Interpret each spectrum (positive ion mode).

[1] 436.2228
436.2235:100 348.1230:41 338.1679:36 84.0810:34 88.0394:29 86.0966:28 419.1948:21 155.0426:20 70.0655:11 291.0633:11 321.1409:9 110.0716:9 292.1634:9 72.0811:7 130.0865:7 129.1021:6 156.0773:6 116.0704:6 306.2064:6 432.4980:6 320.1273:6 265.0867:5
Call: C25H30N3O4+; most likely C25H29N3O4 as [M+H]+. No structure assigned. This scan alone may not settle the call. Estimated probability 0.82. It comes off at 185 s.
Annotated peaks: 70.0655 C4H8N+; 72.0811 C4H10N+; 84.0810 C5H10N+; 86.0966 C5H12N+; 88.0394 C3H6NO2+; 110.0716 C5H8N3+; 116.0704 C5H10NO2+; 129.1021 C6H13N2O+; 130.0865 C6H12NO2+; 156.0773 C6H10N3O2+; 265.0867 C17H13O3+; 291.0633 C16H9N3O3+•; 320.1273 C20H18NO3+; 348.1230 C21H18NO4+; 419.1948 C25H27N2O4+; 436.2235 C25H30N3O4+ precursor
Chance of each structure for C25H29N3O4 [M+H]+: Cadabicine, O=C1C=Cc2ccc(O)c(c2)Oc2ccc(cc2)C=CC(=O)NCCCNCCCCN1 (19%); O=C1C=Cc2ccc(cc2)Oc2cc(ccc2O)C=CC(=O)NCCCNCCCCN1 (in silico) (8%); not listed (73%)

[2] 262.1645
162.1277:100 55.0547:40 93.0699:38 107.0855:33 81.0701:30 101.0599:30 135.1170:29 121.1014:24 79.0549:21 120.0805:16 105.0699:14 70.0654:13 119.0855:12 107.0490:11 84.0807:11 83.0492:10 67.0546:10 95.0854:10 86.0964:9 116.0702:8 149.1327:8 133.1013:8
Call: Best ion formula, uncertain: C12H24NO5+. Estimated probability 0.53. It comes off at 212 s.
Annotated peaks: 55.0547 C4H7+; 67.0546 C5H7+; 70.0654 C4H8N+; 79.0549 C6H7+; 81.0701 C6H9+; 83.0492 C5H7O+; 84.0807 C5H10N+; 86.0964 C5H12N+; 93.0699 C7H9+; 95.0854 C7H11+; 101.0599 C5H9O2+; 105.0699 C8H9+; 107.0490 C7H7O+; 107.0855 C8H11+; 116.0702 C5H10NO2+; 119.0855 C9H11+; 120.0805 C8H10N+; 121.1014 C9H13+; 133.1013 C10H13+; 135.1170 C10H15+; 149.1327 C11H17+; 162.1277 C11H16N+

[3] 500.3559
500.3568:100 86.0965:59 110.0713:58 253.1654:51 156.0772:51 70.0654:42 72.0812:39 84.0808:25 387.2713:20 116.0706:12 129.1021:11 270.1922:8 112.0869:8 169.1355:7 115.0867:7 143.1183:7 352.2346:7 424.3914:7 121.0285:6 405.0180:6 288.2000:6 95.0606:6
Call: C23H46N7O5+; most likely C23H45N7O5 as [M+H]+. No structure assigned. Estimated probability 0.77. It comes off at 158 s.
Annotated peaks: 70.0654 C4H8N+; 72.0812 C4H10N+; 84.0808 C5H10N+; 86.0965 C5H12N+; 95.0606 C5H7N2+; 110.0713 C5H8N3+; 112.0869 C5H10N3+; 115.0867 C5H11N2O+; 116.0706 C5H10NO2+; 121.0285 C7H5O2+; 129.1021 C6H13N2O+; 143.1183 C7H15N2O+; 156.0772 C6H10N3O2+; 253.1654 C12H21N4O2+; 270.1922 C12H24N5O2+; 352.2346 C17H30N5O3+; 387.2713 C17H35N6O4+; 500.3568 C23H46N7O5+ precursor

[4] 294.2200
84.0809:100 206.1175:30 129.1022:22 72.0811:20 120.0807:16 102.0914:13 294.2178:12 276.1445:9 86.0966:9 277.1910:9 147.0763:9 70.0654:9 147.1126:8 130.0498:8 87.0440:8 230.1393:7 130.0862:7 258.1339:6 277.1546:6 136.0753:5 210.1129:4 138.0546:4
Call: By mass alone: 147.1126 C6H15N2O2+, 120.0807 C8H10N+, 102.0914 C5H12NO+, 87.0440 C4H7O2+, 86.0966 C5H12N+, 84.0809 C5H10N+, 72.0811 C4H10N+, 70.0654 C4H8N+. No formula scored well. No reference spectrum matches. It comes off at 26 s.

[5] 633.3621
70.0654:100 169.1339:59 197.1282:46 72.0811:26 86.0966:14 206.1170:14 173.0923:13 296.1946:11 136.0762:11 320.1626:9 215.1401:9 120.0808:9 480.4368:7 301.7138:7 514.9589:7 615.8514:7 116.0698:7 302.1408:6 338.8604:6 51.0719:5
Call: C31H49N6O8+; most likely C31H48N6O8 as [M+H]+. No structure assigned. Class: Polypeptides. Estimated probability 0.88. It comes off at 187 s.
Annotated peaks: 70.0654 C4H8N+; 72.0811 C4H10N+; 86.0966 C5H12N+; 116.0698 C5H10NO2+; 120.0808 C8H10N+; 136.0762 C8H10NO+; 169.1339 C9H17N2O+; 173.0923 C7H13N2O3+; 197.1282 C10H17N2O2+; 206.1170 C12H16NO2+; 302.1408 C18H16N5+
Chance of each structure for C31H48N6O8 [M+H]+: CC(C)C(NC(=O)C(NC(=O)C(NC(=O)C1CCCN1C(=O)C(Cc1ccc(O)cc1)NC(=O)CN)C(C)C)C(C)C)C(=O)O (in silico) (22%); not listed (78%)

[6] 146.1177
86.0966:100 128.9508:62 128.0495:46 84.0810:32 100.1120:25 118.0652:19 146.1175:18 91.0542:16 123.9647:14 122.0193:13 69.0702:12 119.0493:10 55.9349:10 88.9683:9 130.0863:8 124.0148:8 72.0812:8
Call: Ion formula C7H16NO2+; adduct and structure open. It comes off at 45 s.

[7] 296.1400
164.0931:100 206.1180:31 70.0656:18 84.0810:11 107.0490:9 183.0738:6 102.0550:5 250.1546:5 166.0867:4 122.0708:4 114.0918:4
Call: By mass alone: 164.0931 C7H10N5+, 107.0490 C7H7O+, 102.0550 C4H8NO2+, 84.0810 C5H10N+, 70.0656 C4H8N+. No formula scored well. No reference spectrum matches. It comes off at 54 s.

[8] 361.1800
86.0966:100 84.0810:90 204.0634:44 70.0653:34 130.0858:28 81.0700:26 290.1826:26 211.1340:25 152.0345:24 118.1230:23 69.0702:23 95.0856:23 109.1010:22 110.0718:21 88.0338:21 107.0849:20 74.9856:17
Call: By mass alone: 118.1230 C6H16NO+, 109.1010 C8H13+, 107.0849 C8H11+, 95.0856 C7H11+, 86.0966 C5H12N+, 84.0810 C5H10N+, 81.0700 C6H9+, 70.0653 C4H8N+, 69.0702 C5H9+. No formula scored well. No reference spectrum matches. It comes off at 206 s.

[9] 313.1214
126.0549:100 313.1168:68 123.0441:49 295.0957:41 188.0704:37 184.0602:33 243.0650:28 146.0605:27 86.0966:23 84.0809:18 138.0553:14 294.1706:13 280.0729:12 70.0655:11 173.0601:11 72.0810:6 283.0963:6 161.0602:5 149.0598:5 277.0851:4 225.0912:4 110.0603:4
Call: By mass alone: 138.0553 C7H8NO2+, 126.0549 C6H8NO2+, 123.0441 C7H7O2+, 86.0966 C5H12N+, 84.0809 C5H10N+, 72.0810 C4H10N+, 70.0655 C4H8N+. No formula scored well. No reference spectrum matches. It comes off at 165 s.

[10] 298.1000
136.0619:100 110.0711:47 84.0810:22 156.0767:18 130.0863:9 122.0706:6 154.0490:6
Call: By mass alone: 156.0767 C6H10N3O2+, 130.0863 C6H12NO2+, 122.0706 C6H8N3+, 110.0711 C5H8N3+, 84.0810 C5H10N+. No formula scored well. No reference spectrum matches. It comes off at 57 s.

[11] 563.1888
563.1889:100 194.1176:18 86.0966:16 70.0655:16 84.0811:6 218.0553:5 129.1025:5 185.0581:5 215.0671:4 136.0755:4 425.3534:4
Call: By mass alone: 129.1025 C6H13N2O+, 86.0966 C5H12N+, 84.0811 C5H10N+, 70.0655 C4H8N+. No formula scored well. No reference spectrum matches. It comes off at 207 s.

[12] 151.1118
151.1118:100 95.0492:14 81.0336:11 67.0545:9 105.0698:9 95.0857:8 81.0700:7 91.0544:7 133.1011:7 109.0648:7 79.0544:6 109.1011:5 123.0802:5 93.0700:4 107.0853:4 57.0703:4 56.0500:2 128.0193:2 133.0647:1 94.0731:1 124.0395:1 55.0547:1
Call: [M+H-H2O]+ of C10H16O2; a weak lead is (5-pentylfuran-2-yl)methanol, CCCCCc1ccc(CO)o1 or something close to it. Estimated probability 0.51. It comes off at 229 s.
Annotated peaks: 55.0547 C4H7+; 57.0703 C4H9+; 67.0545 C5H7+; 79.0544 C6H7+; 81.0336 C5H5O+; 81.0700 C6H9+; 91.0544 C7H7+; 93.0700 C7H9+; 95.0492 C6H7O+; 95.0857 C7H11+; 105.0698 C8H9+; 107.0853 C8H11+; 109.0648 C7H9O+; 109.1011 C8H13+; 123.0802 C8H11O+; 133.1011 C10H13+; 151.1118 C10H15O+ precursor
Chance of each structure for C10H16O2 [M+H-H2O]+: (5-pentylfuran-2-yl)methanol, CCCCCc1ccc(CO)o1 (49%); not listed (51%)

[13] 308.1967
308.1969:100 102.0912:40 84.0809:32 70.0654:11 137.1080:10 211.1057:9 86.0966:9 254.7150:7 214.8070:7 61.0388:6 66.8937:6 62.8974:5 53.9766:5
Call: Best ion formula, uncertain: C16H26N3O3+. Estimated probability 0.90. It comes off at 48 s.
Annotated peaks: 70.0654 C4H8N+; 84.0809 C5H10N+; 86.0966 C5H12N+; 102.0912 C5H12NO+; 137.1080 C8H13N2+; 308.1969 C16H26N3O3+ precursor

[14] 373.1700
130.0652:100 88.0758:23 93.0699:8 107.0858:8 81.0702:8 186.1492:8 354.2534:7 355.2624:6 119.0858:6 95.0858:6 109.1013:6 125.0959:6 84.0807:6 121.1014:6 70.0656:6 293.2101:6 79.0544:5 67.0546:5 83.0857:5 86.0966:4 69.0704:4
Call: By mass alone: 130.0652 C9H8N+, 121.1014 C9H13+, 119.0858 C9H11+, 109.1013 C8H13+, 107.0858 C8H11+, 95.0858 C7H11+, 93.0699 C7H9+, 88.0758 C4H10NO+, 84.0807 C5H10N+, 83.0857 C6H11+, 81.0702 C6H9+, 79.0544 C6H7+, 70.0656 C4H8N+, 67.0546 C5H7+. No formula scored well. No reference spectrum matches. It comes off at 225 s.

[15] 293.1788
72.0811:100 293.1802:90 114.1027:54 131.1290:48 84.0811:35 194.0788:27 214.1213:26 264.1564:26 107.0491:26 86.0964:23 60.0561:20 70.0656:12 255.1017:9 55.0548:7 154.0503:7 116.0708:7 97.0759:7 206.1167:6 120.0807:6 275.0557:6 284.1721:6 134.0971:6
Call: By mass alone: 134.0971 C9H12N+, 131.1290 C5H15N4+, 120.0807 C8H10N+, 114.1027 C5H12N3+, 97.0759 C5H9N2+, 86.0964 C5H12N+, 84.0811 C5H10N+, 72.0811 C4H10N+, 70.0656 C4H8N+, 55.0548 C4H7+. No formula scored well. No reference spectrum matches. It comes off at 157 s.

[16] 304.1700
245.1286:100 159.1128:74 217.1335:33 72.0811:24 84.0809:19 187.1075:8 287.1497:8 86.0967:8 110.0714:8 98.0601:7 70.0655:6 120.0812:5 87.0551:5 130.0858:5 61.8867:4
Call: By mass alone: 159.1128 C7H15N2O2+, 120.0812 C8H10N+, 110.0714 C5H8N3+, 98.0601 C5H8NO+, 86.0967 C5H12N+, 84.0809 C5H10N+, 72.0811 C4H10N+, 70.0655 C4H8N+. No formula scored well. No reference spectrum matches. It comes off at 46 s.

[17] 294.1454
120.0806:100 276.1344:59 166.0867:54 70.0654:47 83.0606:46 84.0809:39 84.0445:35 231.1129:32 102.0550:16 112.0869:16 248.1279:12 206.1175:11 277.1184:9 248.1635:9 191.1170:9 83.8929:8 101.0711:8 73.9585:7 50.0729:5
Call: [M+H]+ of C14H19N3O4; a weak lead is Gln-Phe, NC(=O)CCC(N)C(=O)NC(Cc1ccccc1)C(=O)O or something close to it. Class: Carboxylic acids and derivatives. Estimated probability 0.67. It comes off at 51 s.
Annotated peaks: 70.0654 C4H8N+; 83.0606 C4H7N2+; 84.0445 C4H6NO+; 84.0809 C5H10N+; 101.0711 C4H9N2O+; 102.0550 C4H8NO2+; 112.0869 C5H10N3+; 120.0806 C8H10N+; 166.0867 C9H12NO2+; 191.1170 C11H15N2O+; 206.1175 C12H16NO2+; 231.1129 C13H15N2O2+; 276.1344 C14H18N3O3+; 277.1184 C14H17N2O4+
Chance of each structure for C14H19N3O4 [M+H]+: Gln-Phe, NC(=O)CCC(N)C(=O)NC(Cc1ccccc1)C(=O)O (67%); not listed (33%)

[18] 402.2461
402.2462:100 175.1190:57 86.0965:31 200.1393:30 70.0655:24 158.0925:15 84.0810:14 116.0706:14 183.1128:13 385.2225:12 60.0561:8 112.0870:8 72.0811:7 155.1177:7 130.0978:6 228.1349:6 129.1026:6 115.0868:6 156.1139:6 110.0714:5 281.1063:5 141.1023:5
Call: C16H32N7O5+; most likely C16H31N7O5 as [M+H]+. No structure assigned. Estimated probability 0.99. It comes off at 22 s.
Annotated peaks: 70.0655 C4H8N+; 72.0811 C4H10N+; 84.0810 C5H10N+; 86.0965 C5H12N+; 110.0714 C5H8N3+; 112.0870 C5H10N3+; 115.0868 C5H11N2O+; 116.0706 C5H10NO2+; 129.1026 C6H13N2O+; 130.0978 C5H12N3O+; 141.1023 C7H13N2O+; 155.1177 C8H15N2O+; 156.1139 C7H14N3O+; 158.0925 C6H12N3O2+; 175.1190 C6H15N4O2+; 183.1128 C9H15N2O2+; 200.1393 C9H18N3O2+; 228.1349 C10H18N3O3+; 402.2462 C16H32N7O5+ precursor
Chance of each structure for C16H31N7O5 [M+H]+: Asn-Leu-Arg, CC(C)CC(NC(=O)C(N)CC(N)=O)C(=O)NC(CCCN=C(N)N)C(=O)O (10%); asparagylisoleucylarginine, CCC(C)C(NC(=O)C(N)CC(N)=O)C(=O)NC(CCCN=C(N)N)C(=O)O (7%); not listed (83%)

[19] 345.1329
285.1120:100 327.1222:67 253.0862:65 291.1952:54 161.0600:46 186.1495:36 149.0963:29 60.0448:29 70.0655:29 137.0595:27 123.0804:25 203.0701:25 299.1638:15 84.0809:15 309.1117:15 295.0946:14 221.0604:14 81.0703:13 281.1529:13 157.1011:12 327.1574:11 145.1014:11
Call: Mass differences fit H2O to 327.1222, 2 H2O to 309.1117, C2H4O2 to 285.1120. By mass alone: 157.1011 C12H13+, 149.0963 C10H13O+, 145.1014 C11H13+, 123.0804 C8H11O+, 84.0809 C5H10N+, 81.0703 C6H9+, 70.0655 C4H8N+, 60.0448 C2H6NO+. No formula scored well. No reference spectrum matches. It comes off at 223 s.

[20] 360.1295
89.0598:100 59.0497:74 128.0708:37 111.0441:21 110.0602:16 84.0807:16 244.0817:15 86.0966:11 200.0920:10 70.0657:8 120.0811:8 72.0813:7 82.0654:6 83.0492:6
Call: Formula candidates: C15H22NO9+ (95% of fragment height). If C15H22NO9+: main product ions: 244.0817 C10H14NO6+, 200.0920 C9H14NO4+, 111.0441 C6H7O2+, 89.0598 C4H9O2+, 83.0492 C5H7O+, 59.0497 C3H7O+. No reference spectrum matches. It comes off at 174 s.

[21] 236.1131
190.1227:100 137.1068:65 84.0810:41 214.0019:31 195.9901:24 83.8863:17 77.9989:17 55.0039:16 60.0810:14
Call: Mass differences fit C6H8O6 to 60.0810. By mass alone: 137.1068 C8H13N2+, 84.0810 C5H10N+, 60.0810 C3H10N+. No formula scored well. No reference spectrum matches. It comes off at 66 s.

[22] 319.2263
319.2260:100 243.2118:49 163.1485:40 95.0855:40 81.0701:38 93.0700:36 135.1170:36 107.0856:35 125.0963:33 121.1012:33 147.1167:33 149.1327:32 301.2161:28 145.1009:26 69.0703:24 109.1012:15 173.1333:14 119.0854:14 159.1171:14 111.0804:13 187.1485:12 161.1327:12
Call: Mass differences fit H2O to 301.2161. By mass alone: 173.1333 C13H17+, 163.1485 C12H19+, 161.1327 C12H17+, 159.1171 C12H15+, 149.1327 C11H17+, 147.1167 C11H15+, 145.1009 C11H13+, 135.1170 C10H15+, 125.0963 C8H13O+, 121.1012 C9H13+, 119.0854 C9H11+, 111.0804 C7H11O+, 109.1012 C8H13+, 107.0856 C8H11+, 95.0855 C7H11+, 93.0700 C7H9+, 81.0701 C6H9+, 69.0703 C5H9+. No formula scored well. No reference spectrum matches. It comes off at 228 s.

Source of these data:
Source: Mus musculus
Instrument: Q Exactive
Strain: C57BL/6N
Treatment: BBS (control)
Extract: methanol-water (1:1)
Sleep: ad libitum
Material: stool
Latitude and longitude as deposited: 42.06 N, 87.67 W
Method: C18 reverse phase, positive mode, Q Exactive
Time: necropsy
Project: ONR Primary - Stool
Accession: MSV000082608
